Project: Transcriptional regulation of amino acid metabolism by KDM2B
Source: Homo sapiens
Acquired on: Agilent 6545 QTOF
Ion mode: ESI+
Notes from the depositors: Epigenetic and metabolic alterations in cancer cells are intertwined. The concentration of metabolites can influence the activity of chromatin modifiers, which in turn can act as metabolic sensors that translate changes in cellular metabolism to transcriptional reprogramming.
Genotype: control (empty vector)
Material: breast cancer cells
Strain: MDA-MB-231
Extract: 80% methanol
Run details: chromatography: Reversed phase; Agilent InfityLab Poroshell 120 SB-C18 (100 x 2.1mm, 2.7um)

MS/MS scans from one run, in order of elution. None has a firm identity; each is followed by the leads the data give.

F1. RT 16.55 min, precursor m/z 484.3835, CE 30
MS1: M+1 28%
(89.0604,100.0) <C4H9O2+>
(133.0864,50.5) <C6H13O3+>
(85.1017,25.1) <C6H13+>
(71.0863,24.7) <C5H11+>
(57.0709,22.4) <C4H9+>
(466.4464,19.3)
(177.1132,10.4) <C8H17O4+>
(435.0913,9.0)
(453.0935,8.1)
(73.0656,6.6) <C4H9O+>
(83.0861,6.1) <C6H11+>
(99.1173,4.5) <C7H15+>
(141.1646,4.1) <C10H21+>
(117.0918,3.7)
(185.1907,3.2)
(467.4509,3.1)
Annotation?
Tentatively CCCCCCCCCCOCCOCCOCCOCCOCCOCCOCCO or a related isomer (C24H50O8, [M+NH4]+). Class: Organooxygen compounds.
Chance of each structure for C24H50O8 [M+NH4]+: 65% CCCCCCCCCCOCCOCCOCCOCCOCCOCCOCCO | 35% not listed

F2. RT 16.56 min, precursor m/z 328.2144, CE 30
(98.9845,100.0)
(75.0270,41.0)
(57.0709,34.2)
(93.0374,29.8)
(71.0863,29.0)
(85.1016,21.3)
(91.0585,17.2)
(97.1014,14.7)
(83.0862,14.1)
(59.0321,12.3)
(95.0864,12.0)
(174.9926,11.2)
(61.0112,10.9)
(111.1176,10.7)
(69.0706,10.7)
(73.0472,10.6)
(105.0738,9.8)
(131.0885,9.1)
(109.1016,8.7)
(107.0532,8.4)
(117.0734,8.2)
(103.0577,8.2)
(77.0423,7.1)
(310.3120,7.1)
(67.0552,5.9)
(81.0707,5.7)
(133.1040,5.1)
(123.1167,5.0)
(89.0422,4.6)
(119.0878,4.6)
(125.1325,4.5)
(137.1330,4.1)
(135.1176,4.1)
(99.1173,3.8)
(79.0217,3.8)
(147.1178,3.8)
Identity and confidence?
By mass alone: 111.1176 C8H15+, 109.1016 C8H13+, 97.1014 C7H13+, 95.0864 C7H11+, 85.1016 C6H13+, 83.0862 C6H11+, 71.0863 C5H11+, 69.0706 C5H9+.

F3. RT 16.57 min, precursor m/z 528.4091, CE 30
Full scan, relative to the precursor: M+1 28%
(89.0605,100.0) <C4H9O2+>
(377.2896,70.6)
(156.9992,52.2) <C2H5O8+>
(133.0865,48.3) <C6H13O3+>
(378.2928,30.1)
(71.0863,24.7) <C5H11+>
(85.1018,23.7) <C6H13+>
(57.0709,23.6) <C4H9+>
(433.3499,18.0)
(138.9882,14.3) <C2H3O7+>
(141.0038,12.0) <C2H5O7+>
(181.0706,10.8) <C6H13O6+>
(434.3513,9.6)
(197.0664,9.2) <C6H13O7+>
(177.1129,8.4) <C8H17O4+>
(172.9924,8.3)
(122.9937,6.7) <C2H3O6+>
(171.0136,6.6) <C3H7O8+>
(375.2749,6.4)
(391.3054,6.3)
(73.0657,6.0) <C4H9O+>
(471.4253,6.0)
(157.9986,5.3)
(237.1347,5.3) <C10H21O6+>
(87.0451,5.2) <C4H7O2+>
(117.0918,5.2) <C6H13O2+>
(283.2636,4.8) <C18H35O2+>
(379.2922,4.0)
(415.3618,4.0)
(99.1173,3.5)
(154.9833,3.4)
(179.0562,3.3)
(141.1646,3.1)
(83.0862,3.0)
Annotation?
Tentatively CCCCCCCCCCOCCOCCOCCOCCOCCOCCOCCOCCO or a related isomer (C26H54O9, [M+NH4]+).
Chance of each structure for C26H54O9 [M+NH4]+: 41% CCCCCCCCCCOCCOCCOCCOCCOCCOCCOCCOCCO | 59% not listed

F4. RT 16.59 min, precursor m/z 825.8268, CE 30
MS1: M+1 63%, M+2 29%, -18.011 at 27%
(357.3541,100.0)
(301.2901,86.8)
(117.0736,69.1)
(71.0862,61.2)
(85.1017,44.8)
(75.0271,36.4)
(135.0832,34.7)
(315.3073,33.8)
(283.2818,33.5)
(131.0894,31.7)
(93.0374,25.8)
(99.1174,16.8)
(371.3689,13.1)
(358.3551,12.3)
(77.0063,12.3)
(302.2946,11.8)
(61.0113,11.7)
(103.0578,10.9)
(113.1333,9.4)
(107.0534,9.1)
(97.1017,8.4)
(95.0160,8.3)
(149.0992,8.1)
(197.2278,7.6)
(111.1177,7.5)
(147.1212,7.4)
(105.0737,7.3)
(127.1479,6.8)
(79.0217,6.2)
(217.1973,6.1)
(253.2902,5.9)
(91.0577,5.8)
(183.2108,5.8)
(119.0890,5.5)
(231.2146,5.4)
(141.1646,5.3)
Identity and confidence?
By mass alone: 141.1646 C10H21+, 113.1333 C8H17+, 111.1177 C8H15+, 99.1174 C7H15+, 97.1017 C7H13+, 85.1017 C6H13+, 71.0862 C5H11+.

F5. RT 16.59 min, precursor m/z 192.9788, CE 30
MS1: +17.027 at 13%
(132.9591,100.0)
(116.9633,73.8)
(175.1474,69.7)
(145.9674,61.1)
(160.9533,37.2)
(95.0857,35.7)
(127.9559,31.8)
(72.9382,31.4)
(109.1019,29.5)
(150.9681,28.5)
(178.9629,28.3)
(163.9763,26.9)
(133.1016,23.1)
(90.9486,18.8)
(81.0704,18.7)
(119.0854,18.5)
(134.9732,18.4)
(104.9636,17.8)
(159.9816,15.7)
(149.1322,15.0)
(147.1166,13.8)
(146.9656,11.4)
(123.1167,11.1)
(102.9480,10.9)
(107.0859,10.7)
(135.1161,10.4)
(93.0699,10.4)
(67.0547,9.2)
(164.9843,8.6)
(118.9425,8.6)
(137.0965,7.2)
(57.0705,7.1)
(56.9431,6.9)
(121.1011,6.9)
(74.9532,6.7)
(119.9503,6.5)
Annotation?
Likely inorganic or metal-containing ion.

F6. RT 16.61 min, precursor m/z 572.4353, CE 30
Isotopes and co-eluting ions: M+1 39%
(89.0605,100.0) <C4H9O2+>
(133.0865,43.7) <C6H13O3+>
(57.0709,27.8) <C4H9+>
(85.1018,27.8) <C6H13+>
(71.0863,24.1) <C5H11+>
(347.2827,18.8)
(348.2852,9.6)
(177.1129,8.5) <C8H17O4+>
(73.0657,6.2) <C4H9O+>
(87.0451,5.6) <C4H7O2+>
(117.0906,5.2) <C6H13O2+>
(363.2766,5.0)
(83.0862,4.6) <C6H11+>
(199.0450,4.1) <C5H11O8+>
(195.0498,4.0)
(183.0510,3.9)
(99.1173,3.7)
(419.3404,3.7)
(255.1084,3.2)
Which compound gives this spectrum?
Tentatively CCCCCCCCCCOCCOCCOCCOCCOCCOCCOCCOCCOCCO or a related isomer (C28H58O10, [M+NH4]+). Class: Organooxygen compounds.
Chance of each structure for C28H58O10 [M+NH4]+: 52% CCCCCCCCCCOCCOCCOCCOCCOCCOCCOCCOCCOCCO | 4% CC(C)CCCCCCCOCCOCCOCCOCCOCCOCCOCCOCCOCCO | 44% not listed

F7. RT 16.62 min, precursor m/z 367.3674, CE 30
(73.0403,100.0) <C2H5N2O+>
(367.3714,26.1) <precursor>
(97.1019,23.8) <C7H13+>
(57.0710,23.4) <C4H9+>
(71.0864,23.0) <C5H11+>
(69.0707,21.9) <C5H9+>
(95.0862,21.8) <C7H11+>
(83.0863,21.8) <C6H11+>
(109.1012,21.0) <C8H13+>
(61.0406,17.0)
(81.0707,16.8) <C6H9+>
(85.1018,15.2) <C6H13+>
(123.1167,13.7) <C9H15+>
(111.1166,12.6) <C8H15+>
(121.1011,11.4) <C9H13+>
(55.0552,9.4) <C4H7+>
(137.1330,9.0) <C10H17+>
(147.1178,6.9) <C11H15+>
(324.3605,6.2)
(135.1176,6.1) <C10H15+>
(133.1012,5.9) <C10H13+>
(119.0853,5.1) <C9H11+>
(163.1485,4.7) <C12H19+>
(89.0605,4.5)
(165.1633,4.4)
(332.0405,4.1)
(307.2041,4.1)
(189.1639,4.0)
(75.0555,3.8)
(159.0435,3.6)
(210.7881,3.6)
(188.7845,3.5)
(99.0818,3.4)
Identity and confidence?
Best ion formula, uncertain: C23H47N2O+.
Chance of each structure for C23H46N2O [M+H]+: 47% [(Z)-docos-13-enyl]urea, CCCCCCCCC=CCCCCCCCCCCCCNC(N)=O | 53% not listed

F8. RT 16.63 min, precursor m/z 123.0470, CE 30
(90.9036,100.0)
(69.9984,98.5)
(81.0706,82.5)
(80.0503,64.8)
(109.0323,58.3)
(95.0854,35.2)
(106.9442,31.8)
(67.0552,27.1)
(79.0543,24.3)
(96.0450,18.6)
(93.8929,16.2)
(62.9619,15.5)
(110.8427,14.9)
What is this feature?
No annotation.

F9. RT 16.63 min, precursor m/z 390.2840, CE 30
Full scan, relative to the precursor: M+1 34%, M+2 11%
(149.0231,100.0) <C8H5O3+>
(263.2351,81.5)
(245.2256,64.1)
(97.1017,63.0) <C7H13+>
(83.0861,54.4) <C6H11+>
(95.0861,43.2) <C7H11+>
(71.0863,41.6) <C5H11+>
(57.0709,41.5) <C4H9+>
(69.0707,37.4) <C5H9+>
(111.1175,33.4) <C8H15+>
(136.0759,31.9)
(81.0707,28.7) <C6H9+>
(109.1013,23.4) <C8H13+>
(149.1320,20.7) <C11H17+>
(161.1333,20.5) <C12H17+>
(137.1328,20.3) <C10H17+>
(123.1165,19.5) <C9H15+>
(133.1006,19.0)
(163.1485,16.4) <C12H19+>
(165.1268,16.2)
(121.1011,16.2) <C9H13+>
(223.0636,15.9)
(300.0640,15.5)
(155.1445,15.5) <C10H19O+>
(141.1280,15.1) <C9H17O+>
(147.1161,13.7)
(226.0444,13.6)
(175.1491,13.4) <C13H19+>
(253.2520,13.3)
(119.0866,12.4) <C9H11+>
(224.0654,12.4)
(135.1176,12.2) <C10H15+>
(151.1120,11.9) <C10H15O+>
(179.1426,11.9)
(67.0552,11.7) <C5H7+>
(125.1325,11.6) <C9H17+>
What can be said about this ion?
Best ion formula, uncertain: C20H40NO6+. The call may need more than this one scan.

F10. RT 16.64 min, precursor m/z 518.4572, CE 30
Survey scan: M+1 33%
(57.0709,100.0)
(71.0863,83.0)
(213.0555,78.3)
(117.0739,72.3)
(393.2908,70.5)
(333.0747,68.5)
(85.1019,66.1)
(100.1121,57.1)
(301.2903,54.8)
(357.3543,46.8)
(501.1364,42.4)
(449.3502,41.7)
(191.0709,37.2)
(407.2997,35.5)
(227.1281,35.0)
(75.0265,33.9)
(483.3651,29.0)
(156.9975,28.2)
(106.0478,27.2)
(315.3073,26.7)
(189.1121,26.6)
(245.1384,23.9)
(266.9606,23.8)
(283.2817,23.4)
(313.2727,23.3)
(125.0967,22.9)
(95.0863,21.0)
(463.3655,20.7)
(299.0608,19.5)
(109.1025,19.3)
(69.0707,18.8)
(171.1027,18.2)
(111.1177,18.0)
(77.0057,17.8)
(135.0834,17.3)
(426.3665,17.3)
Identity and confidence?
By mass alone: 171.1027 C9H15O3+, 125.0967 C8H13O+, 111.1177 C8H15+, 100.1121 C6H14N+, 95.0863 C7H11+, 85.1019 C6H13+, 71.0863 C5H11+.

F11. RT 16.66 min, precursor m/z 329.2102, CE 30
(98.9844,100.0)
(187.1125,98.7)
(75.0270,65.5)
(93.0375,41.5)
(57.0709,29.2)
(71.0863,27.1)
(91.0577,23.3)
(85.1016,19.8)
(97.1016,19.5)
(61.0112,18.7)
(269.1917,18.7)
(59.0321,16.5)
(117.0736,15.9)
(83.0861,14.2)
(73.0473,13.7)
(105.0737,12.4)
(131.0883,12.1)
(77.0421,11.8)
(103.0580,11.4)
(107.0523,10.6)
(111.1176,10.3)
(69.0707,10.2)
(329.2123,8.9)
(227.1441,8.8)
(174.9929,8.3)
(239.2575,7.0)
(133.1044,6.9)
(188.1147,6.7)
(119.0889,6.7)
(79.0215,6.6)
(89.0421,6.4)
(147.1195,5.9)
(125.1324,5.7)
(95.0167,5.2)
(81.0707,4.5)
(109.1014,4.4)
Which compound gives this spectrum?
Likely formula C21H28O3 ([M+H]+, ion C21H29O3+). Much of the strong signal is not assigned to this ion. The spectrum may be mixed.

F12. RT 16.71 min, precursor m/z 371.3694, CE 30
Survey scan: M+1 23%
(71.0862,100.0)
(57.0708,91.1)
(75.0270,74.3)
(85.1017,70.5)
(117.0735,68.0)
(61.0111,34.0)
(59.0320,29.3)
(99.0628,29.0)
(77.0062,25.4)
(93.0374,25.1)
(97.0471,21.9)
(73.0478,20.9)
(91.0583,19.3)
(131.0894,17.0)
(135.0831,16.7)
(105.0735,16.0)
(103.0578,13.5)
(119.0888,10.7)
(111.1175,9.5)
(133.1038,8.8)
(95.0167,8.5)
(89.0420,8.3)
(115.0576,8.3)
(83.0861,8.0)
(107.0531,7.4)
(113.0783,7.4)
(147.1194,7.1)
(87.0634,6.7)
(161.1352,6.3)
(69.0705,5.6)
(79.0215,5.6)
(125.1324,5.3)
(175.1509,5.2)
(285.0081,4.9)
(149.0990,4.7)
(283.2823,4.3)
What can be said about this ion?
By mass alone: 111.1175 C8H15+, 85.1017 C6H13+, 83.0861 C6H11+, 71.0862 C5H11+, 69.0705 C5H9+.

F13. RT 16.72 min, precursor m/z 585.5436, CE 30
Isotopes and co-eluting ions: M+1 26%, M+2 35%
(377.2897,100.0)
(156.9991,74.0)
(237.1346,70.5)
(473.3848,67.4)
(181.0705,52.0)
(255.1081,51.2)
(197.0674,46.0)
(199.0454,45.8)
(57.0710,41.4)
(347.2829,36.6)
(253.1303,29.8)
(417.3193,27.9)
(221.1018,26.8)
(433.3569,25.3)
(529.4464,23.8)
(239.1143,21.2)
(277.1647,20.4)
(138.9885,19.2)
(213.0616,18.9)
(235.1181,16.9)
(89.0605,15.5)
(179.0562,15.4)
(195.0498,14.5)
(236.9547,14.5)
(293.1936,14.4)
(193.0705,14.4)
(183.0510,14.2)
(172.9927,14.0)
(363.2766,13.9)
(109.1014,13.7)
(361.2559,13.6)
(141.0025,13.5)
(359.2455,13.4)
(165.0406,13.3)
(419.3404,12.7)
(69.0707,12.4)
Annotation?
By mass alone: 109.1014 C8H13+, 89.0605 C4H9O2+.

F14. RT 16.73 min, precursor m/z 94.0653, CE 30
(94.0657,100.0) <precursor>
(67.0552,4.1) <C5H7+ (HCN lost)>
(53.0394,3.3) <C4H5+ (C2H3N lost)>
(91.0552,1.7)
(61.0293,1.6)
Identity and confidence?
Best ion formula, uncertain: C6H8N+. This scan alone may not settle the call.

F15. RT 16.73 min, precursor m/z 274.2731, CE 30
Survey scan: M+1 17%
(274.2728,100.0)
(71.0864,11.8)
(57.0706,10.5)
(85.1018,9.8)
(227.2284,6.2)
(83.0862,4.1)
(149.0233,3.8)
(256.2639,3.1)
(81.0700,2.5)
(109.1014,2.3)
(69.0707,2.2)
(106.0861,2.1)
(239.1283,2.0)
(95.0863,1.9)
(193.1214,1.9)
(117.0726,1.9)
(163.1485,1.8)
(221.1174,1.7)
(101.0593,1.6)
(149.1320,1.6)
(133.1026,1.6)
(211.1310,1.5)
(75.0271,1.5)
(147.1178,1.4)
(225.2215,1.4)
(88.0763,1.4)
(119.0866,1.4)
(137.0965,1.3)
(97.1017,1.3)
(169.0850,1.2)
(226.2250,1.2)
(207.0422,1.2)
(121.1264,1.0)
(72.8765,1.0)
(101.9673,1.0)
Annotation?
Losses from the precursor: H2O to 256.2639. By mass alone: 106.0861 C4H12NO2+, 88.0763 C4H10NO+, 85.1018 C6H13+, 57.0706 C4H9+.

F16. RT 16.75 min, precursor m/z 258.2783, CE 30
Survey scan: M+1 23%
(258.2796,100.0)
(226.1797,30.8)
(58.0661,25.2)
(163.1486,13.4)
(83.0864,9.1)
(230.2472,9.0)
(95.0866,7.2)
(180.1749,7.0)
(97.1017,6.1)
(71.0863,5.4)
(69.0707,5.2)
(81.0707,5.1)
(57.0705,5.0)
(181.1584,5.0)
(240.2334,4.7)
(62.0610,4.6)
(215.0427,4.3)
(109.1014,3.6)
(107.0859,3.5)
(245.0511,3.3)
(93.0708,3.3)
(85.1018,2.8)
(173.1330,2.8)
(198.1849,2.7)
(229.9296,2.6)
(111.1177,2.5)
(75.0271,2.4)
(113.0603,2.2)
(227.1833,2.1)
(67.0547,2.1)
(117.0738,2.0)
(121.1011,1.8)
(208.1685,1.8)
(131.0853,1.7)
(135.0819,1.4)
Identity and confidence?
Ion formula C16H36NO+; adduct and structure open.
